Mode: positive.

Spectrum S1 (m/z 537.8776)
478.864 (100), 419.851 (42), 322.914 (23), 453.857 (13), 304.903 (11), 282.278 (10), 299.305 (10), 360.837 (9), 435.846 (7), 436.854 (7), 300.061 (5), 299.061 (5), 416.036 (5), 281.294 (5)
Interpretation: Likely inorganic or metal-containing ion. Estimated probability 0.80. Retention 84.8 min.

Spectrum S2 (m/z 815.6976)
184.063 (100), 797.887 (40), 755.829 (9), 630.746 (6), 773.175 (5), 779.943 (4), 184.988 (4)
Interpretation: Ion formula probably C47H96N2O6P+. Retention 84.9 min.

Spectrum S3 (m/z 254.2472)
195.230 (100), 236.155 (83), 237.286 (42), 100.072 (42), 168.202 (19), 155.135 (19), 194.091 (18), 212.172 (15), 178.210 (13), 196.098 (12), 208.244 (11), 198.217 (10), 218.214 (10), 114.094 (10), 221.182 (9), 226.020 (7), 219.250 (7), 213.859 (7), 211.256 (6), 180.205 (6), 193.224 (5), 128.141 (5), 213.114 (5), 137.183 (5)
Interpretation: Ion formula probably C16H32NO+. This scan alone may not settle the call. Much of the strong signal is not assigned to this ion. Retention 84.9 min.

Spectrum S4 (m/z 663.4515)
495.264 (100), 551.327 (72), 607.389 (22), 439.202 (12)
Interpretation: [M+H]+ of C42H63O4P; probably Tris(2,4-di-tert-butylphenyl)phosphate, CC(C)(C)c1ccc(OP(=O)(Oc2ccc(C(C)(C)C)cc2C(C)(C)C)Oc2ccc(C(C)(C)C)cc2C(C)(C)C)c(C(C)(C)C)c1 or a near isomer. Likely class: Organic phosphoric acids and derivatives. Estimated probability 0.75. Retention 85.0 min.
Ranked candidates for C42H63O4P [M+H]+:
  Tris(2,4-di-tert-butylphenyl)phosphate, CC(C)(C)c1ccc(OP(=O)(Oc2ccc(C(C)(C)C)cc2C(C)(C)C)Oc2ccc(C(C)(C)C)cc2C(C)(C)C)c(C(C)(C)C)c1: 49%
  tris(3,5-ditert-butylphenyl) phosphate, CC(C)(C)c1cc(OP(=O)(Oc2cc(C(C)(C)C)cc(C(C)(C)C)c2)Oc2cc(C(C)(C)C)cc(C(C)(C)C)c2)cc(C(C)(C)C)c1: 4%
  other: 47%
Fragment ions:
  m/z 607.389 C38H56O4P+ (loss of C4H8)
  m/z 551.327 C34H48O4P+ (loss of C8H16)
  m/z 495.264 C30H40O4P+ (loss of C12H24)
  m/z 439.202 C26H32O4P+

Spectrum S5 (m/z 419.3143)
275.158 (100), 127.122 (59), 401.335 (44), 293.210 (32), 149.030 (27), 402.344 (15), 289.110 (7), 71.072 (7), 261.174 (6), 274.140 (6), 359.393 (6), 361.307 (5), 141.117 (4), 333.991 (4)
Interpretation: Ion formula probably C26H43O4+. This scan alone may not settle the call. Much of the strong signal is not assigned to this ion. Retention 85.0 min.

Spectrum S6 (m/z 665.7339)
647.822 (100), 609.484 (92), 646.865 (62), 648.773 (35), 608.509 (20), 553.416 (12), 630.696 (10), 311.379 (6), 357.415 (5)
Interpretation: Likely inorganic or metal-containing ion. Estimated probability 0.80. Retention 85.0 min.

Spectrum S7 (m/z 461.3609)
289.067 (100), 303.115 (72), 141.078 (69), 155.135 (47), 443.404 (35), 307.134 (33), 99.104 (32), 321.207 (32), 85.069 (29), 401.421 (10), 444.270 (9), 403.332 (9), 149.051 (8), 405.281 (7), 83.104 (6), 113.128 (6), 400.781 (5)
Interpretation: Composition C29H49O4+; not identified further. This scan alone may not settle the call. Much of the strong signal is not assigned to this ion. Retention 85.2 min.

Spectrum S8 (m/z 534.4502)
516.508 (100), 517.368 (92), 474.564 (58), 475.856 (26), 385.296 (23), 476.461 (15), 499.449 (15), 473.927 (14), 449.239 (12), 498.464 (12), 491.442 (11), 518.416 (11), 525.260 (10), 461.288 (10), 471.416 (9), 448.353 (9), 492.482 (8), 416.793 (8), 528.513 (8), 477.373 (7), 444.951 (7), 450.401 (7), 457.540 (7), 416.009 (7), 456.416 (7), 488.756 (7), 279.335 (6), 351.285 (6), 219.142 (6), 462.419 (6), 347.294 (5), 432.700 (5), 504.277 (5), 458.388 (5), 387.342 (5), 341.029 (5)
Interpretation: Ion formula probably C33H60NO4+. This scan alone may not settle the call. Retention 85.3 min.

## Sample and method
Species: Homo sapiens
Instrument: LTQ Orbitrap Velos
Preparation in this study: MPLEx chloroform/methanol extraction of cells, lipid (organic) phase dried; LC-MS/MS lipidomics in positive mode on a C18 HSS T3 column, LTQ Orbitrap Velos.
Treatment: mock infection (control)
Method: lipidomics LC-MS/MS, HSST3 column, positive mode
Time: 24 h
Material: primary lung fibroblasts
Project: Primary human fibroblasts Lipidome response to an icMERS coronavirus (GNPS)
